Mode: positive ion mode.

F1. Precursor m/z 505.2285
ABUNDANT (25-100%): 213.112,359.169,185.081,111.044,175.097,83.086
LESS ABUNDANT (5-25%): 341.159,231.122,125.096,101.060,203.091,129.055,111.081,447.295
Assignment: Tentative composition C23H37O12+. Elutes at 224 s.
Annotated peaks: 83.086 = C6H11+ | 101.060 = C5H9O2+ | 111.044 = C6H7O2+ | 111.081 = C7H11O+ | 129.055 = C6H9O3+ | 175.097 = C8H15O4+ | 185.081 = C9H13O4+ | 203.091 = C9H15O5+ | 213.112 = C11H17O4+ | 231.122 = C11H19O5+ | 341.159 = C17H25O7+ (C6H12O5 lost) | 359.169 = C17H27O8+ (C6H10O4 lost)

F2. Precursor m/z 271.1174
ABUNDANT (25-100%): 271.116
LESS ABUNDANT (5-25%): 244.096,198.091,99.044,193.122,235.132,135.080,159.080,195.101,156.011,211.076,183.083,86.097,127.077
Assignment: Small ions: 99.044 C5H7O2+, 86.097 C5H12N+. Commonly read as 86.097 (leucine or isoleucine immonium), though other structures fit. Elutes at 136 s.

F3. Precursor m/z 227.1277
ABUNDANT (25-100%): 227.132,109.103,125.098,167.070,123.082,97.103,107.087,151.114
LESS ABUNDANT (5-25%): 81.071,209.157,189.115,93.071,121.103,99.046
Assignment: Not annotated. Elutes at 215 s.

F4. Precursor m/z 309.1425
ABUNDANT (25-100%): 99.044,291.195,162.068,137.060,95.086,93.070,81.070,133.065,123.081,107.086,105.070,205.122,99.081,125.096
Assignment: Small ions: 107.086 C8H11+, 105.070 C8H9+, 99.081 C6H11O+, 99.044 C5H7O2+, 95.086 C7H11+, 93.070 C7H9+, 81.070 C6H9+. Elutes at 262 s.

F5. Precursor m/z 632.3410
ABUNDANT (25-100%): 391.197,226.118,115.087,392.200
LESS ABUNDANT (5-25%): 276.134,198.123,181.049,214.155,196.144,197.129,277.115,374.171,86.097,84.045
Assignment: Tentative composition C30H46N7O8+. Elutes at 159 s.
Annotated peaks: 84.045 = C4H6NO+ | 86.097 = C5H12N+ | 115.087 = C5H11N2O+ | 181.049 = C9H9O4+ | 196.144 = C10H18N3O+ | 197.129 = C10H17N2O2+ | 198.123 = C9H16N3O2+ | 214.155 = C10H20N3O2+ | 226.118 = C10H16N3O3+ | 276.134 = C14H18N3O3+ | 277.115 = C9H17N4O6+ | 374.171 = C19H24N3O5+ | 391.197 = C19H27N4O5+
Chance of each structure for C30H45N7O8 [M+H]+: CC(C)CC(NC(=O)C(CCC(N)=O)NC(=O)C1CCCN1C(=O)C(N)Cc1ccc(O)cc1)C(=O)NC(C=O)CCC(N)=O 0.04 | CC(C)CC(NC(=O)C(CCC(N)=O)NC(=O)C(CCC(N)=O)NC(=O)C1CCCN1)C(=O)NC(Cc1ccccc1)C(=O)O 0.03 | CCC(C)C(N)C(=O)N1CCCC1C(=O)NC(CCC(N)=O)C(=O)NC(Cc1ccccc1)C(=O)NC(CCC(N)=O)C(=O)O (in silico) 0.03 | not listed 0.90

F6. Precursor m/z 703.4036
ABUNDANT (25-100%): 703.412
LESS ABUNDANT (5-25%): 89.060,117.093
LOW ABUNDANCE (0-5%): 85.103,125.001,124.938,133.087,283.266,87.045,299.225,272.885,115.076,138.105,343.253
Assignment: Small ions: 115.076 C6H11O2+, 89.060 C4H9O2+. Commonly read as 89.060 (polyethylene glycol unit), though other structures fit. Elutes at 420 s.

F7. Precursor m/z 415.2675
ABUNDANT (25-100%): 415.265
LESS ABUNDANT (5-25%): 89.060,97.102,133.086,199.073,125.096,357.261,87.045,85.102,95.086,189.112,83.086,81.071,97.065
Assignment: [M+Na]+ of C20H40O7; a weak lead is 2-[2-[2-[2-(2-decoxyethoxy)ethoxy]ethoxy]ethoxy]acetic acid, CCCCCCCCCCOCCOCCOCCOCCOCC(=O)O or something close to it. Class: Carboxylic acids and derivatives. Another ion of the same compound would help confirm this. Elutes at 318 s.
Annotated peaks: 81.071 = C6H9+ | 83.086 = C6H11+ | 85.102 = C6H13+ | 87.045 = C4H7O2+ | 89.060 = C4H9O2+ | 95.086 = C7H11+ | 97.065 = C6H9O+ | 97.102 = C7H13+ | 133.086 = C6H13O3+ | 189.112 = C9H17O4+ | 357.261 = C18H38NaO5+ (C2H2O2 lost) | 415.265 = C20H40NaO7+ (precursor)

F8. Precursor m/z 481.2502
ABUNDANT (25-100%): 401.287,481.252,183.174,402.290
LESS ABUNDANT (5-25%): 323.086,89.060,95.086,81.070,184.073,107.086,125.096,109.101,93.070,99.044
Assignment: Small ions: 109.101 C8H13+, 107.086 C8H11+, 99.044 C5H7O2+, 95.086 C7H11+, 93.070 C7H9+, 89.060 C4H9O2+, 81.070 C6H9+. Elutes at 292 s.

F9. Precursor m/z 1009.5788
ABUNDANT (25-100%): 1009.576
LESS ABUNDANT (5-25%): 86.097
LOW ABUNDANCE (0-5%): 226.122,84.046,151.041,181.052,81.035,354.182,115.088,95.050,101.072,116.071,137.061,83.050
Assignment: Small ions: 116.071 C5H10NO2+, 115.088 C5H11N2O+, 101.072 C4H9N2O+, 86.097 C5H12N+. Commonly read as 86.097 (leucine or isoleucine immonium), though other structures fit. Elutes at 178 s.

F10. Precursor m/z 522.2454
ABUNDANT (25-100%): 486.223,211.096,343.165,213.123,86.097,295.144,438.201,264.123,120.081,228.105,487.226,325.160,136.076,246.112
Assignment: Ion C25H36N3O9+, likely [M+H]+ of C25H35N3O9; structure open. Class: Carboxylic acids and derivatives. Elutes at 131 s.
Annotated peaks: 86.097 = C5H12N+ | 120.081 = C8H10N+ | 136.076 = C8H10NO+ | 211.096 = C11H15O4+ | 213.123 = C10H17N2O3+ | 246.112 = C14H16NO3+ | 264.123 = C14H18NO4+ | 295.144 = C18H19N2O2+ | 343.165 = C19H23N2O4+ (C6H13NO5 lost) | 438.201 = C24H28N3O5+ (CH8O4 lost) | 486.223 = C25H32N3O7+ (2 H2O lost)
Chance of each structure for C25H35N3O9 [M+H]+: O=C(CNC(Cc1ccccc1)C(=O)N1CCCC1C(=O)N1CCCC1C(=O)O)C(O)C(O)C(O)CO (in silico) 0.14 | O=C(O)C1CCCN1C(=O)C1CCCN1C(=O)C(Cc1ccccc1)NCC1(O)OC(CO)C(O)C1O (in silico) 0.04 | not listed 0.82

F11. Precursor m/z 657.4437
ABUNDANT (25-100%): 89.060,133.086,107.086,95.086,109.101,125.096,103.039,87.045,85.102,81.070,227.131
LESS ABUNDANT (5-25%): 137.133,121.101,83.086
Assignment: Tentative composition C32H65O13+. Another ion of the same compound would help confirm this. Elutes at 315 s.
Annotated peaks: 81.070 = C6H9+ | 83.086 = C6H11+ | 85.102 = C6H13+ | 87.045 = C4H7O2+ | 89.060 = C4H9O2+ | 95.086 = C7H11+ | 103.039 = C4H7O3+ | 107.086 = C8H11+ | 109.101 = C8H13+ | 121.101 = C9H13+ | 133.086 = C6H13O3+ | 137.133 = C10H17+

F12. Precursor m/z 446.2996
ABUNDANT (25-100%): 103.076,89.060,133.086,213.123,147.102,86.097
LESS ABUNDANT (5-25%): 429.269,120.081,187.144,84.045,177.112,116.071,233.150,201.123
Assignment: Small ions: 120.081 C8H10N+, 116.071 C5H10NO2+, 103.076 C5H11O2+, 89.060 C4H9O2+, 86.097 C5H12N+, 84.045 C4H6NO+. Commonly read as 120.081 (phenylalanine immonium), 89.060 (polyethylene glycol unit), 86.097 (leucine or isoleucine immonium), though other structures fit. Elutes at 144 s.

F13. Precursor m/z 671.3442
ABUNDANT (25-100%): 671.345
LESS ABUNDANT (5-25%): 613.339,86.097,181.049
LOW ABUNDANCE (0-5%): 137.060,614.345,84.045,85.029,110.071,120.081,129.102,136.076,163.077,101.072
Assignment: Tentative composition C38H47N4O7+. Elutes at 156 s.
Annotated peaks: 84.045 = C4H6NO+ | 85.029 = C4H5O2+ | 86.097 = C5H12N+ | 101.072 = C4H9N2O+ | 110.071 = C5H8N3+ | 120.081 = C8H10N+ | 129.102 = C6H13N2O+ | 136.076 = C8H10NO+ | 137.060 = C8H9O2+ | 181.049 = C9H9O4+ | 613.339 = C36H45N4O5+ (C2H2O2 lost) | 671.345 = C38H47N4O7+ (precursor)

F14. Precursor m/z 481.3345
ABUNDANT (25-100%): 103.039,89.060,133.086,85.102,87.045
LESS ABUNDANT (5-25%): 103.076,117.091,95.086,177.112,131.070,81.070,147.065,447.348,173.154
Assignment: Ranked ion formulas (unconfirmed): C24H49O9+ 0.11. Small ions: 131.070 C6H11O3+, 117.091 C6H13O2+, 103.076 C5H11O2+, 103.039 C4H7O3+, 95.086 C7H11+, 89.060 C4H9O2+, 87.045 C4H7O2+, 85.102 C6H13+, 81.070 C6H9+. Commonly read as 89.060 (polyethylene glycol unit), though other structures fit. Elutes at 315 s.

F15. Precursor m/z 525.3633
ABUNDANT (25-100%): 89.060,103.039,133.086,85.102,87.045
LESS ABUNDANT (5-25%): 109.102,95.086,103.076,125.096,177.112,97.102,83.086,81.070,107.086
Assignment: Tentative composition C26H53O10+. Another ion of the same compound would help confirm this. Elutes at 315 s.
Annotated peaks: 81.070 = C6H9+ | 83.086 = C6H11+ | 85.102 = C6H13+ | 87.045 = C4H7O2+ | 89.060 = C4H9O2+ | 95.086 = C7H11+ | 97.102 = C7H13+ | 103.039 = C4H7O3+ | 103.076 = C5H11O2+ | 107.086 = C8H11+ | 109.102 = C8H13+ | 133.086 = C6H13O3+ | 177.112 = C8H17O4+

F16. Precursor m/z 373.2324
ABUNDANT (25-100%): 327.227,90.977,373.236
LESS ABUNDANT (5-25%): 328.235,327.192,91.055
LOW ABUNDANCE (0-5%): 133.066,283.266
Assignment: Precursor loses CH2O2 to 327.227. Small ions: 91.055 C7H7+. Elutes at 444 s.

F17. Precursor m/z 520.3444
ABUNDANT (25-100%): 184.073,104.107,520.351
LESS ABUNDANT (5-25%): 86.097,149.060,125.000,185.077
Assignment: Small ions: 104.107 C5H14NO+, 86.097 C5H12N+. Commonly read as 104.107 (choline), though other structures fit. Elutes at 304 s.

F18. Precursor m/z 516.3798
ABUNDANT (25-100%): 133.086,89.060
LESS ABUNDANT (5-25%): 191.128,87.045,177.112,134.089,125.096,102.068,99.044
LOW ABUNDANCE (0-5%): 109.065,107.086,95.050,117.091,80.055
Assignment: Small ions: 99.044 C5H7O2+, 89.060 C4H9O2+, 87.045 C4H7O2+. Commonly read as 89.060 (polyethylene glycol unit), though other structures fit. Elutes at 208 s.

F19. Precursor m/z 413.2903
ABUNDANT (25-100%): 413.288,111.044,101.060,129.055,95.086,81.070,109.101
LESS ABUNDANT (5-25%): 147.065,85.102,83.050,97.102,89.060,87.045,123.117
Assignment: Tentative composition C23H41O6+. Elutes at 335 s.
Annotated peaks: 81.070 = C6H9+ | 83.050 = C5H7O+ | 85.102 = C6H13+ | 87.045 = C4H7O2+ | 95.086 = C7H11+ | 97.102 = C7H13+ | 101.060 = C5H9O2+ | 109.101 = C8H13+ | 111.044 = C6H7O2+ | 123.117 = C9H15+ | 129.055 = C6H9O3+ | 147.065 = C6H11O4+ | 413.288 = C23H41O6+ (precursor)

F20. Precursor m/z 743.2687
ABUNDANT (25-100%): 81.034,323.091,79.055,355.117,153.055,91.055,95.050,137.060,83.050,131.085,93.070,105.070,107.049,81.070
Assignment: Ranked ion formulas (unconfirmed): C41H43O13+ 0.52. Top candidate: [M+H]+ of C41H42O13. If C41H43O13+: fragment formulas: 355.117 C20H19O6+, 323.091 C19H15O5+, 153.055 C8H9O3+, 137.060 C8H9O2+, 131.085 C10H11+, 107.049 C7H7O+, 105.070 C8H9+, 95.050 C6H7O+, 93.070 C7H9+, 91.055 C7H7+, 83.050 C5H7O+, 81.070 C6H9+, 81.034 C5H5O+, 79.055 C6H7+. Elutes at 233 s.

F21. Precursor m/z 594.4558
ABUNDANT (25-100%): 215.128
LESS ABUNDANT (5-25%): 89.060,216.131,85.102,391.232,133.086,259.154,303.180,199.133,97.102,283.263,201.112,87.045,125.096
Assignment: Ion C31H64NO9+, likely [M+NH4]+ of C31H60O9; structure open. Elutes at 345 s.
Annotated peaks: 85.102 = C6H13+ | 87.045 = C4H7O2+ | 97.102 = C7H13+ | 199.133 = C11H19O3+ | 201.112 = C10H17O4+ | 215.128 = C11H19O4+ | 259.154 = C13H23O5+ | 283.263 = C18H35O2+ | 303.180 = C15H27O6+

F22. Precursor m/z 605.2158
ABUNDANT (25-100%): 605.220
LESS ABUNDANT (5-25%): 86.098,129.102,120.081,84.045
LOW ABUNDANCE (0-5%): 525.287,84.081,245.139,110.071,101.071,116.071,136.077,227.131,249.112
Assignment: Small ions: 120.081 C8H10N+, 116.071 C5H10NO2+, 101.071 C4H9N2O+, 84.081 C5H10N+, 84.045 C4H6NO+. Commonly read as 120.081 (phenylalanine immonium), 84.081 (lysine or pipecolate immonium), 84.045 (glutamate or glutamine fragment), though other structures fit. Elutes at 134 s.

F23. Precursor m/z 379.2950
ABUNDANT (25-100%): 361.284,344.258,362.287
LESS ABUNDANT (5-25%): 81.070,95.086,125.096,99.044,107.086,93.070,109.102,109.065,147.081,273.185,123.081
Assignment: Tentative composition C22H39N2O3+. Elutes at 240 s.
Annotated peaks: 81.070 = C6H9+ | 93.070 = C7H9+ | 95.086 = C7H11+ | 99.044 = C5H7O2+ | 107.086 = C8H11+ | 109.065 = C7H9O+ | 109.102 = C8H13+ | 123.081 = C8H11O+ | 147.081 = C10H11O+ | 344.258 = C22H34NO2+ (H2O + NH3 lost) | 361.284 = C22H37N2O2+ (H2O lost)

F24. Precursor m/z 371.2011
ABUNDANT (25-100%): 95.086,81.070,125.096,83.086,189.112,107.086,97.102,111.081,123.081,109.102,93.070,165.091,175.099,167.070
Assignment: Ranked ion formulas (unconfirmed): C18H31N2O4S+ 0.11. Small ions: 123.081 C8H11O+, 111.081 C7H11O+, 109.102 C8H13+, 107.086 C8H11+, 97.102 C7H13+, 95.086 C7H11+, 93.070 C7H9+, 83.086 C6H11+, 81.070 C6H9+. Elutes at 230 s.

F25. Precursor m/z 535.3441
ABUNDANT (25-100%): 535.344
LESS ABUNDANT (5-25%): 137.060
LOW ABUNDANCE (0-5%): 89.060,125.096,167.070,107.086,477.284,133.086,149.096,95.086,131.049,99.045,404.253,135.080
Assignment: Small ions: 149.096 C10H13O+, 107.086 C8H11+, 99.045 C5H7O2+, 95.086 C7H11+, 89.060 C4H9O2+. Commonly read as 89.060 (polyethylene glycol unit), though other structures fit. Elutes at 222 s.

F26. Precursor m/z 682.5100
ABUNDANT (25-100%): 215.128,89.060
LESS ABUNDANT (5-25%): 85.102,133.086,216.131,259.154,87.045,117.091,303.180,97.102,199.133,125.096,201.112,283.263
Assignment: Ion C35H72NO11+, likely [M+NH4]+ of C35H68O11; structure open. Elutes at 344 s.
Annotated peaks: 85.102 = C6H13+ | 87.045 = C4H7O2+ | 89.060 = C4H9O2+ | 97.102 = C7H13+ | 117.091 = C6H13O2+ | 133.086 = C6H13O3+ | 199.133 = C11H19O3+ | 201.112 = C10H17O4+ | 215.128 = C11H19O4+ | 259.154 = C13H23O5+ | 283.263 = C18H35O2+ | 303.180 = C15H27O6+

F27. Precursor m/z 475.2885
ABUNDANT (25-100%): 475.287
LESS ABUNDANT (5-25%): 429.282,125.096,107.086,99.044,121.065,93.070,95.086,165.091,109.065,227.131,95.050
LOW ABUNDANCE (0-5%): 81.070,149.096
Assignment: Ranked ion formulas (unconfirmed): C28H43O4S+ 0.36. Precursor loses CH2O2 to 429.282. Small ions: 121.065 C8H9O+, 109.065 C7H9O+, 107.086 C8H11+, 99.044 C5H7O2+, 95.086 C7H11+, 95.050 C6H7O+, 93.070 C7H9+, 81.070 C6H9+. Elutes at 255 s.

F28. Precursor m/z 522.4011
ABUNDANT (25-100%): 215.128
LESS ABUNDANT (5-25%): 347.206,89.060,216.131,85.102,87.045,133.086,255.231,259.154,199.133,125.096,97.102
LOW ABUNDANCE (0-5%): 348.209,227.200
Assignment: Ranked ion formulas (unconfirmed): C27H56NO8+ 0.46. Small ions: 97.102 C7H13+, 89.060 C4H9O2+, 87.045 C4H7O2+, 85.102 C6H13+. Commonly read as 89.060 (polyethylene glycol unit), though other structures fit. Elutes at 336 s.

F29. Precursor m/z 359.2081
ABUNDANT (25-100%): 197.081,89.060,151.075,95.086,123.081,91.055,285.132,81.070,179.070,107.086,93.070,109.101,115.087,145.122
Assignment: Ion C18H31O7+, likely [M+H]+ of C18H30O7; structure open. Elutes at 288 s.
Annotated peaks: 81.070 = C6H9+ | 89.060 = C4H9O2+ | 91.055 = C7H7+ | 93.070 = C7H9+ | 95.086 = C7H11+ | 107.086 = C8H11+ | 109.101 = C8H13+ | 123.081 = C8H11O+ | 145.122 = C8H17O2+ | 151.075 = C9H11O2+ | 179.070 = C10H11O3+ (C8H20O4 lost) | 197.081 = C10H13O4+ (C8H18O3 lost) | 285.132 = C14H21O6+ (C4H10O lost)

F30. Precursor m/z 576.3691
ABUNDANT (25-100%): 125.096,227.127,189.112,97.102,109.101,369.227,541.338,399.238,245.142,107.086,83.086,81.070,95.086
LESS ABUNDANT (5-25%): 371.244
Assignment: Small ions: 109.101 C8H13+, 107.086 C8H11+, 97.102 C7H13+, 95.086 C7H11+, 83.086 C6H11+, 81.070 C6H9+. Elutes at 300 s.

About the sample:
Source given for the study: environmental samples
MS platform: Q-Exactive
Preparation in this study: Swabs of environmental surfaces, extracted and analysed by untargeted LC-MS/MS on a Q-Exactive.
Setting: human habitat
Material: environmental swab
Data set: MS Human Habitat Group 2
